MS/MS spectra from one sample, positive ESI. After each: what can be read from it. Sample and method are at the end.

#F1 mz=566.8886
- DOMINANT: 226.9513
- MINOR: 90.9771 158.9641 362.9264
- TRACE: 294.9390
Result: Likely inorganic or metal-containing ion. (p = 0.80). RT 1.8 min.

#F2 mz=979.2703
- DOMINANT: 207.0650 [C11H11O4+] 287.0547 [C15H11O6+]
- MINOR: 127.0391 [C6H7O3+] 175.0385 [C10H7O3+] 351.1068 [C17H19O8+] 369.1176 [C17H21O9+] 449.1072 [C21H21O11+]
- TRACE: 225.0742 291.0854 746.3924
Result: [M+H]+ of C44H50O25; a weak lead is COc1cc(C=CC(=O)OC2C(OC3C(Oc4c(-c5ccc(O)cc5)oc5cc(OC6OC(CO)C(O)C(O)C6O)cc(O)c5c4=O)OC(CO)C(O)C3O)OC(CO)C(O)C2O)cc(OC)c1O or something close to it. Likely class: Flavonoids. (p = 0.53). RT 3.7 min.
Chance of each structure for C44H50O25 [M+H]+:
  COc1cc(C=CC(=O)OC2C(OC3C(Oc4c(-c5ccc(O)cc5)oc5cc(OC6OC(CO)C(O)C(O)C6O)cc(O)c5c4=O)OC(CO)C(O)C3O)OC(CO)C(O)C2O)cc(OC)c1O: 0.05
  COc1cc(C=CC(=O)OC2C(Oc3c(-c4ccc(O)cc4)oc4cc(OC5OC(CO)C(O)C(O)C5OC5OC(CO)C(O)C(O)C5O)cc(O)c4c3=O)OC(CO)C(O)C2O)cc(OC)c1O: 0.05
  COc1cc(C=CC(=O)OCC2OC(OC3C(Oc4c(-c5ccc(O)cc5)oc5cc(OC6OC(CO)C(O)C(O)C6O)cc(O)c5c4=O)OC(CO)C(O)C3O)C(O)C(O)C2O)cc(OC)c1O: 0.04
  something else: 0.86

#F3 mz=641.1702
- DOMINANT: 317.0654 [C16H13O7+] 318.0687 319.0708
- MINOR: 85.0290 [C4H5O2+] 481.1234
- TRACE: 97.0287 [C5H5O2+] 127.0391 [C6H7O3+] 145.0491 335.0358 480.1235
Result: [M+H]+ of C28H32O17; probably Isorhamnetin-3,7-di-O-glucoside, COc1cc(-c2oc3cc(OC4OC(CO)C(O)C(O)C4O)cc(O)c3c(=O)c2OC2OC(CO)C(O)C(O)C2O)ccc1O or a near isomer. Likely class: Flavonoids. (p = 0.78). RT 3.7 min.

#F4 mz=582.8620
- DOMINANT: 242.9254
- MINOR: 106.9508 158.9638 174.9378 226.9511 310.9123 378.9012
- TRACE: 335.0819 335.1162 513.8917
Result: Likely inorganic or metal-containing ion. (p = 0.80). RT 1.8 min.

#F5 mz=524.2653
- DOMINANT: 524.2647 [C23H38N7O5S+ precursor]
- MINOR: 104.0531 [C4H10NS+] 237.1224 271.1220 288.1485 453.2280 [C20H33N6O4S+ loss of C3H5NO]
- TRACE: 120.0808 [C8H10N+] 335.1464 376.1981 [C18H26N5O4+] 418.1903 [C20H28N5O3S+]
Result: [M+H]+ of C23H37N7O5S; a weak lead is Met-Arg-Phe-Ala acetate salt, CSCCC(N)C(=O)NC(CCCN=C(N)N)C(=O)NC(Cc1ccccc1)C(=O)NC(C)C(=O)O or something close to it. Likely class: Polypeptides. (p = 0.52). RT 1.0 min.
Chance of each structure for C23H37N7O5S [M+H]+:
  Met-Arg-Phe-Ala acetate salt, CSCCC(N)C(=O)NC(CCCN=C(N)N)C(=O)NC(Cc1ccccc1)C(=O)NC(C)C(=O)O: 0.24
  something else: 0.76

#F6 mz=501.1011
- DOMINANT: 501.1003 [C22H22NaO12+ precursor]
- MAJOR: 381.0966
- MINOR: 185.0420 [C6H10NaO5+] 337.1068 [C20H17O5+] 338.0393 [C16H11NaO7+•] 339.0475 [C16H12NaO7+]
- TRACE: 321.1090 335.0055 335.0483 353.1021 [C20H17O6+]
Result: [M+Na]+ of C22H22O12; probably Isorhamnetin-3-O-glucoside, COc1cc(-c2oc3cc(O)cc(O)c3c(=O)c2OC2OC(CO)C(O)C(O)C2O)ccc1O or a near isomer. Likely class: Flavonoids. (p = 0.85). RT 4.8 min.
Chance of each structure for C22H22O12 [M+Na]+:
  Rhamnetin 3-galactoside, COc1cc(O)c2c(=O)c(OC3OC(CO)C(O)C(O)C3O)c(-c3ccc(O)c(O)c3)oc2c1: 0.20
  Isorhamnetin-3-O-glucoside, COc1cc(-c2oc3cc(O)cc(O)c3c(=O)c2OC2OC(CO)C(O)C(O)C2O)ccc1O: 0.17
  something else: 0.63

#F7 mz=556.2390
- DOMINANT: 131.0493 [C9H7O+] 137.0597 [C8H9O2+] 161.0597 [C10H9O2+] 163.0752 [C10H11O2+]
- MAJOR: 175.0752 [C11H11O2+] 179.0702 [C10H11O3+]
- MINOR: 151.0750 [C9H11O2+] 205.0857 [C12H13O3+] 309.1116 311.1275
Result: [M+NH4]+ of C26H34O12; a weak lead is COc1cc(C(OC2OC(CO)C(O)C(O)C2O)C(CO)Oc2ccc(C=CCO)cc2OC)ccc1O or something close to it. (p = 0.53). RT 3.8 min.
Chance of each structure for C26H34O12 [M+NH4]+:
  Citrusin A, COc1cc(C=CCO)ccc1OC(CO)C(O)c1ccc(OC2OC(CO)C(O)C(O)C2O)c(OC)c1: 0.30
  COc1ccc(C(OC2OC(CO)C(O)C(O)C2O)C(CO)Oc2ccc(C=CCO)cc2OC)cc1O: 0.13
  COc1cc(C(OC2OC(CO)C(O)C(O)C2O)C(CO)Oc2ccc(C=CCO)cc2OC)ccc1O: 0.11
  COc1cc(C(O)C(CO)Oc2ccc(C=CCOC3OC(CO)C(O)C(O)C3O)cc2OC)ccc1O: 0.07
  COc1cc(C(O)C(COC2OC(CO)C(O)C(O)C2O)Oc2ccc(C=CCO)cc2OC)ccc1O: 0.07
  something else: 0.32

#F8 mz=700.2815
- DOMINANT: 137.0596 [C8H9O2+] 311.1277 [C19H19O4+]
- MAJOR: 323.1268 [C20H19O4+]
- MINOR: 161.0591 [C10H9O2+] 175.0755 [C11H11O2+] 251.1058 [C17H15O2+] 279.1012 [C18H15O3+] 291.1017 [C19H15O3+] 335.0311 341.1380 [C20H21O5+]
Result: [M+NH4]+ of C32H42O16; a weak lead is COc1cc(C2Oc3c(OC)cc(C=CCOC4OC(CO)C(O)C(O)C4O)cc3C2CO)ccc1OC1OC(CO)C(O)C(O)C1O or something close to it. Likely class: 2-arylbenzofuran flavonoids. (p = 0.53). RT 3.9 min.

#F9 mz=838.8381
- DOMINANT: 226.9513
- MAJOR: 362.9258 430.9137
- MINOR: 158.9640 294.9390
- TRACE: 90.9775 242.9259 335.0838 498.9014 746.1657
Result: Likely salt cluster ion: C12H8O20F6Na11+. (p = 0.89). RT 1.8 min.

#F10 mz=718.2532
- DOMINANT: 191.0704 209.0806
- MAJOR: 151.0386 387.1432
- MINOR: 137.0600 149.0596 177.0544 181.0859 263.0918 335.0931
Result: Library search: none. Ranked ion formulas (unconfirmed): C29H45NNaO18+ (97% of fragment height); C31H44NO18+ (93% of fragment height). RT 5.0 min.

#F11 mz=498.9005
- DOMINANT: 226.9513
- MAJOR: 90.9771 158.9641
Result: Likely salt cluster ion: C7H3O10F6Na6+. (p = 0.96). RT 1.8 min.

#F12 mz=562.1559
- DOMINANT: 305.0113 317.0653 [C16H13O7+]
- MAJOR: 333.0060 400.0494 [C15H14NO12+]
- MINOR: 127.0391 [C6H7O3+] 224.9856 400.1023 [C20H18NO8+]
- TRACE: 287.0008 314.9957 372.0533
Result: Ion formula probably C26H28NO13+. (p = 0.53). RT 4.4 min.

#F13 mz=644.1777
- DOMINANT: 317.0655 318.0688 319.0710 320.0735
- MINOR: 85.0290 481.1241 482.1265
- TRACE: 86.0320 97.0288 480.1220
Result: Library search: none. Formula: undetermined. Precursor loses C12H20O10 to 320.0735. Low-mass fragments fit 85.0290 C4H5O2+. RT 3.7 min.

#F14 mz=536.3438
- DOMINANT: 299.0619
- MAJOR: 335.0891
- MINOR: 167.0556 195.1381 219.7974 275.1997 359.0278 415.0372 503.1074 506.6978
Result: Ion formula probably C26H50NO10+. This ion alone may not settle the call. Much of the strong signal is not assigned to this ion. RT 5.2 min.

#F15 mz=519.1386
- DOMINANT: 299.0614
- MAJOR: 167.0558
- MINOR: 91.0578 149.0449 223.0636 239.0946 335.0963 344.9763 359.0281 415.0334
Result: Likely siloxane background ion. (p = 0.95). RT 0.5 min.

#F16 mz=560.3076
- DOMINANT: 85.0653 [C5H9O+] 259.2054 [C18H27O+]
- MAJOR: 99.0807 [C6H11O+] 525.2673 [C27H41O10+ loss of H2O + NH3]
- MINOR: 121.1013 [C9H13+] 127.0388 [C6H7O3+] 165.1274 [C11H17O+] 275.2210 [C15H31O4+] 335.0636 335.1054
Result: Ion formula probably C27H46NO11+. (p = 0.51). RT 5.6 min.

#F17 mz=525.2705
- DOMINANT: 85.0653 [C5H9O+] 99.0808 [C6H11O+] 259.2056 [C18H27O+]
- MAJOR: 525.2704 [C27H41O10+ precursor]
- MINOR: 121.1015 [C9H13+] 125.0962 [C8H13O+] 127.0391 [C6H7O3+] 147.1169 [C11H15+] 165.1273 [C11H17O+] 201.1641 [C15H21+]
Result: Ion formula probably C27H41O10+. This scan alone may not settle the call. (p = 0.72). RT 5.6 min.

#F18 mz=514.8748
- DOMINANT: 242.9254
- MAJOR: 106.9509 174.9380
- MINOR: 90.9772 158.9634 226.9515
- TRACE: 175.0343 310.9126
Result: Likely inorganic or metal-containing ion. (p = 0.80). RT 1.8 min.

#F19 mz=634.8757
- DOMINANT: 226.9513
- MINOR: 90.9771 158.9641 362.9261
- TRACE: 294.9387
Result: Likely inorganic or metal-containing ion. (p = 0.80). RT 1.8 min.

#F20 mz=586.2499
- DOMINANT: 209.0807 [C11H13O4+]
- MINOR: 149.0600 [C9H9O2+] 161.0592 [C10H9O2+] 177.0543 [C10H9O3+] 181.0858 [C10H13O3+] 191.0697 [C11H11O3+] 193.0858 [C11H13O3+] 335.0696
- TRACE: 93.0337 335.0302
Result: [M+NH4]+ of C27H36O13; a weak lead is Citrusin B, COc1cc(C(O)C(CO)Oc2c(OC)cc(C=CCO)cc2OC)ccc1OC1OC(CO)C(O)C(O)C1O or something close to it. (p = 0.52). RT 4.2 min.
Chance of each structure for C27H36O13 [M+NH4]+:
  Citrusin B, COc1cc(C(O)C(CO)Oc2c(OC)cc(C=CCO)cc2OC)ccc1OC1OC(CO)C(O)C(O)C1O: 0.30
  Guaiacylglycerol beta-sinapyl ether 7-O-glucoside, COc1cc(C(OC2OC(CO)C(O)C(O)C2O)C(CO)Oc2c(OC)cc(C=CCO)cc2OC)ccc1O: 0.11
  COc1cc(C(O)C(CO)Oc2c(OC)cc(C=CCOC3OC(CO)C(O)C(O)C3O)cc2OC)ccc1O: 0.03
  something else: 0.56

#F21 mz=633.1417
- DOMINANT: 471.0894 [C21H20NaO11+] 633.1428 [C27H30NaO16+ precursor]
- MINOR: 185.0421 [C6H10NaO5+] 309.0373 [C15H10NaO6+]
- TRACE: 130.1276 176.9928 230.1278 382.3760 382.4286 402.4473
Result: [M+Na]+ of C27H30O16; probably kaempferol 3,7-di-O-glucoside, O=c1c(OC2OC(CO)C(O)C(O)C2O)c(-c2ccc(O)cc2)oc2cc(OC3OC(CO)C(O)C(O)C3O)cc(O)c12 or a near isomer. Likely class: Flavonoids. (p = 0.75). RT 3.7 min.
Chance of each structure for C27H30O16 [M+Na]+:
  kaempferol 3,7-di-O-glucoside, O=c1c(OC2OC(CO)C(O)C(O)C2O)c(-c2ccc(O)cc2)oc2cc(OC3OC(CO)C(O)C(O)C3O)cc(O)c12: 0.15
  Cyanidin-3,5-di-O-glucoside, [O-]c1cc(-c2[o+]c3cc(O)cc(OC4OC(CO)C(O)C(O)C4O)c3cc2OC2OC(CO)C(O)C(O)C2O)ccc1O: 0.10
  something else: 0.75

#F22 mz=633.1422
- DOMINANT: 471.0900 [C21H20NaO11+]
- MAJOR: 633.1410 [C27H30NaO16+ precursor]
- MINOR: 185.0412 [C6H10NaO5+] 309.0366 [C15H10NaO6+] 335.0545 335.0880 [C18H16NaO5+]
- TRACE: 194.8496 356.2203 494.7766 549.6828
Result: [M+Na]+ of C27H30O16; probably kaempferol 3,7-di-O-glucoside, O=c1c(OC2OC(CO)C(O)C(O)C2O)c(-c2ccc(O)cc2)oc2cc(OC3OC(CO)C(O)C(O)C3O)cc(O)c12 or a near isomer. Likely class: Flavonoids. (p = 0.74). RT 2.0 min.
Chance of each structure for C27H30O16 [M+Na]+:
  kaempferol 3,7-di-O-glucoside, O=c1c(OC2OC(CO)C(O)C(O)C2O)c(-c2ccc(O)cc2)oc2cc(OC3OC(CO)C(O)C(O)C3O)cc(O)c12: 0.10
  Cyanidin-3,5-di-O-glucoside, [O-]c1cc(-c2[o+]c3cc(O)cc(OC4OC(CO)C(O)C(O)C4O)c3cc2OC2OC(CO)C(O)C(O)C2O)ccc1O: 0.10
  something else: 0.80

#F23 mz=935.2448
- DOMINANT: 163.0389 [C9H7O3+] 287.0546 [C15H11O6+]
- MINOR: 127.0388 [C6H7O3+] 307.0811 [C15H15O7+] 325.0921 [C15H17O8+] 334.9945 449.1078 [C21H21O11+] 746.2913
- TRACE: 472.2915 802.6454
Result: [M+H]+ of C42H46O24; a weak lead is O=C(C=Cc1ccc(O)c(O)c1)OC1C(OC2C(Oc3c(-c4ccc(O)cc4)oc4cc(OC5OC(CO)C(O)C(O)C5O)cc(O)c4c3=O)OC(CO)C(O)C2O)OC(CO)C(O)C1O or something close to it. Likely class: Flavonoids. (p = 0.53). RT 3.5 min.
Chance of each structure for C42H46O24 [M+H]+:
  O=C(C=Cc1ccc(O)c(O)c1)OC1C(OC2C(Oc3c(-c4ccc(O)cc4)oc4cc(OC5OC(CO)C(O)C(O)C5O)cc(O)c4c3=O)OC(CO)C(O)C2O)OC(CO)C(O)C1O: 0.19
  O=C(C=Cc1ccc(O)c(O)c1)OC1C(O)C(CO)OC(OC2C(Oc3c(-c4ccc(O)cc4)oc4cc(OC5OC(CO)C(O)C(O)C5O)cc(O)c4c3=O)OC(CO)C(O)C2O)C1O: 0.06
  O=C(C=Cc1ccc(O)c(O)c1)OCC1OC(OC2C(Oc3c(-c4ccc(O)cc4)oc4cc(OC5OC(CO)C(O)C(O)C5O)cc(O)c4c3=O)OC(CO)C(O)C2O)C(O)C(O)C1O: 0.06
  O=C(C=Cc1ccc(O)c(O)c1)OCC1OC(Oc2c(-c3ccc(O)cc3)oc3cc(OC4OC(CO)C(O)C(O)C4O)cc(O)c3c2=O)C(OC2OC(CO)C(O)C(O)C2O)C(O)C1O: 0.06
  something else: 0.63

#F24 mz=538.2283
- DOMINANT: 137.0597 [C8H9O2+]
- MAJOR: 161.0599 [C10H9O2+] 175.0753 [C11H11O2+] 311.1277 [C19H19O4+]
- MINOR: 187.0754 [C12H11O2+] 193.0861 [C11H13O3+] 279.1011 [C18H15O3+] 323.1270 329.1392 [C19H21O5+] 341.1380 [C20H21O5+]
Result: [M+NH4]+ of C26H32O11; a weak lead is COc1cc(C2Oc3c(OC)cc(C=CCO)cc3C2COC2OC(CO)C(O)C(O)C2O)ccc1O or something close to it. (p = 0.51). RT 4.4 min.
Chance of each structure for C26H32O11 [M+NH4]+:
  Dehydrodiconiferyl alcohol 4-O-beta-D-glucopyranoside, COc1cc(C2Oc3c(OC)cc(C=CCO)cc3C2CO)ccc1OC1OC(CO)C(O)C(O)C1O: 0.30
  COc1cc(C2Oc3c(OC)cc(C=CCO)cc3C2COC2OC(CO)C(O)C(O)C2O)ccc1O: 0.05
  COc1cc(C2Oc3c(OC)cc(C=CCOC4OC(CO)C(O)C(O)C4O)cc3C2CO)ccc1O: 0.05
  something else: 0.60

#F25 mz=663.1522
- DOMINANT: 501.1003 [C22H22NaO12+] 663.1536 [C28H32NaO17+ precursor]
- MINOR: 185.0422 [C6H10NaO5+] 339.0474 [C16H12NaO7+]
- TRACE: 338.0404
Result: Ion C28H32NaO17+, likely [M+Na]+ of C28H32O17; structure open. Likely class: Flavonoids. (p = 0.99). RT 3.3 min.
Chance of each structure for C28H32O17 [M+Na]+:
  Isorhamnetin-3,7-di-O-glucoside, COc1cc(-c2oc3cc(OC4OC(CO)C(O)C(O)C4O)cc(O)c3c(=O)c2OC2OC(CO)C(O)C(O)C2O)ccc1O: 0.18
  COc1cc(-c2oc3cc(O)cc(O)c3c(=O)c2OC2OC(CO)C(O)C(O)C2O)ccc1OC1OC(CO)C(O)C(O)C1O: 0.10
  something else: 0.72

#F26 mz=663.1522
- DOMINANT: 501.1001 [C22H22NaO12+] 663.1529 [C28H32NaO17+ precursor]
- MINOR: 185.0420 [C6H10NaO5+] 339.0472 [C16H12NaO7+]
- TRACE: 338.0393
Result: Ion C28H32NaO17+, likely [M+Na]+ of C28H32O17; structure open. Likely class: Flavonoids. (p = 0.99). RT 2.1 min.
Chance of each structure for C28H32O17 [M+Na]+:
  Isorhamnetin-3,7-di-O-glucoside, COc1cc(-c2oc3cc(OC4OC(CO)C(O)C(O)C4O)cc(O)c3c(=O)c2OC2OC(CO)C(O)C(O)C2O)ccc1O: 0.18
  COc1cc(-c2oc3cc(O)cc(O)c3c(=O)c2OC2OC(CO)C(O)C(O)C2O)ccc1OC1OC(CO)C(O)C(O)C1O: 0.10
  something else: 0.72

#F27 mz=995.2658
- DOMINANT: 207.0651 [C11H11O4+]
- MAJOR: 303.0497 [C15H11O7+]
- MINOR: 175.0382 [C10H7O3+] 334.9974 351.1067 [C17H19O8+] 369.1184 [C17H21O9+] 465.1035 [C21H21O12+]
- TRACE: 127.0391 [C6H7O3+] 552.1959
Result: [M+H]+ of C44H50O26; a weak lead is COc1cc(C=CC(=O)OCC2OC(OC3C(Oc4c(-c5ccc(O)c(O)c5)oc5cc(OC6OC(CO)C(O)C(O)C6O)cc(O)c5c4=O)OC(CO)C(O)C3O)C(O)C(O)C2O)cc(OC)c1O or something close to it. (p = 0.53). RT 3.6 min.
Chance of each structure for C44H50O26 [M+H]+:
  COc1cc(C=CC(=O)OC2C(OC3C(Oc4c(-c5ccc(O)c(O)c5)oc5cc(OC6OC(CO)C(O)C(O)C6O)cc(O)c5c4=O)OC(CO)C(O)C3O)OC(CO)C(O)C2O)cc(OC)c1O: 0.13
  COc1cc(C=CC(=O)OCC2OC(OC3C(Oc4c(-c5ccc(O)c(O)c5)oc5cc(OC6OC(CO)C(O)C(O)C6O)cc(O)c5c4=O)OC(CO)C(O)C3O)C(O)C(O)C2O)cc(OC)c1O: 0.07
  COc1cc(C=CC(=O)OC2C(OCC3OC(Oc4cc(O)c5c(=O)c(OC6OC(CO)C(O)C(O)C6O)c(-c6ccc(O)c(O)c6)oc5c4)C(O)C(O)C3O)OC(CO)C(O)C2O)cc(OC)c1O: 0.06
  COc1cc(C=CC(=O)OCC2OC(OC3C(Oc4c(-c5ccc(O)c(O)c5)oc5cc(O)cc(O)c5c4=O)OC(CO)C(O)C3O)C(OC3OC(CO)C(O)C(O)C3O)C(O)C2O)cc(OC)c1O (in silico): 0.03
  something else: 0.71

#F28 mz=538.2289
- DOMINANT: 137.0597 [C8H9O2+] 175.0754 [C11H11O2+]
- MAJOR: 163.0754 [C10H11O2+] 311.1278 [C19H19O4+] 323.1276
- MINOR: 161.0602 [C10H9O2+] 187.0760 [C12H11O2+] 279.1013 [C18H15O3+] 291.1011 [C19H15O3+] 325.1425 [C20H21O4+]
Result: [M+NH4]+ of C26H32O11; a weak lead is COc1cc(C2Oc3c(OC)cc(C=CCO)cc3C2COC2OC(CO)C(O)C(O)C2O)ccc1O or something close to it. Likely class: 2-arylbenzofuran flavonoids. (p = 0.52). RT 4.8 min.
Chance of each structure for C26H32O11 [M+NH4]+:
  Dehydrodiconiferyl alcohol 4-O-beta-D-glucopyranoside, COc1cc(C2Oc3c(OC)cc(C=CCO)cc3C2CO)ccc1OC1OC(CO)C(O)C(O)C1O: 0.30
  COc1cc(C2Oc3c(OC)cc(C=CCO)cc3C2COC2OC(CO)C(O)C(O)C2O)ccc1O: 0.05
  COc1cc(C2Oc3c(OC)cc(C=CCOC4OC(CO)C(O)C(O)C4O)cc3C2CO)ccc1O: 0.05
  something else: 0.60

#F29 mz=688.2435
- DOMINANT: 191.0702 [C11H11O3+]
- MAJOR: 151.0390 [C8H7O3+] 387.1433
- MINOR: 137.0599 [C8H9O2+] 163.0753 [C10H11O2+] 181.0491 [C9H9O4+] 193.0320 [C10H9O2S+] 263.0919 [C14H15O5+] 335.1041 [C13H21NO7S+•] 355.1170
Result: Ion formula probably C34H42NO12S+. (p = 0.53). RT 5.0 min.

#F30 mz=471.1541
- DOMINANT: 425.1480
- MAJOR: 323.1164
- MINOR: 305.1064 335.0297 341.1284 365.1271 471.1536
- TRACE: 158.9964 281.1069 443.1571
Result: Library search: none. Ranked ion formulas (unconfirmed): C18H31O12S+ (76% of fragment height); C19H27N4O8S+ (78% of fragment height). Precursor loses CH2O2 to 425.1480. RT 4.0 min.

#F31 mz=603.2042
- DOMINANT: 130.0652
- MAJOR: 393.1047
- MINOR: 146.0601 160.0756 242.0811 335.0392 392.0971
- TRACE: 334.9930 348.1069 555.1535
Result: Ion formula probably C28H36NaO13+. This ion alone may not settle the call. Much of the strong signal is not assigned to this ion. RT 5.1 min.

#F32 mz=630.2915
- DOMINANT: 137.0597 [C8H9O2+] 167.0703 [C9H11O3+]
- MINOR: 303.1225 [C17H19O5+] 315.1226 [C18H19O5+]
- TRACE: 156.8601 179.0700 283.0968 424.4789 451.3241 515.7437
Result: Ion formula probably C33H44NO11+. (p = 0.73). RT 4.8 min.

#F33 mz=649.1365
- DOMINANT: 487.0844 [C21H20NaO12+] 649.1376 [C27H30NaO17+ precursor]
- MINOR: 185.0424 [C6H10NaO5+] 325.0331 [C15H10NaO7+]
- TRACE: 131.9819 298.0753 327.9904 371.3442 404.4844 486.1827
Result: [M+Na]+ of C27H30O17; a weak lead is q-Gal-glu, O=c1c(OC2OC(CO)C(O)C(O)C2O)c(-c2ccc(O)c(O)c2)oc2cc(OC3OC(CO)C(O)C(O)C3O)cc(O)c12 or something close to it. Likely class: Flavonoids. (p = 0.52). RT 3.5 min.

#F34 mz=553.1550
- DOMINANT: 391.1017 [C19H19O9+] 553.1548 [C25H29O14+ precursor]
- MAJOR: 373.0920 [C19H17O8+]
- MINOR: 132.8389 203.0522 219.2115 249.0056 271.0594 [C15H11O5+] 429.4266 512.3306
Result: Ion formula probably C25H29O14+. (p = 0.65). RT 1.9 min.

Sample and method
Source: Brassica juncea
Mass spectrometer: Orbitrap Fusion
Setting: botanical garden, adult live plants
Material: stem
Study: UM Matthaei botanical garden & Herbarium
Tags: Plant peptides
